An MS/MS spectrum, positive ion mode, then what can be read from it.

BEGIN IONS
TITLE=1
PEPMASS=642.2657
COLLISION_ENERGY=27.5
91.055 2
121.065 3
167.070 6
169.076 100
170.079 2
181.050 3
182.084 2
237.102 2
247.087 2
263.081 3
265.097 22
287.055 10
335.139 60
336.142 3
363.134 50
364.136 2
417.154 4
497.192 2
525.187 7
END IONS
Best ion formula, uncertain: C32H40N3O11+.
Peak formulas, by exact mass: m/z 167.070 C9H11O3+ | m/z 169.076 C11H9N2+ | m/z 265.097 C16H13N2O2+ | m/z 287.055 C15H11O6+ | m/z 335.139 C20H19N2O3+ | m/z 363.134 C21H19N2O4+ | m/z 525.187 C27H29N2O9+
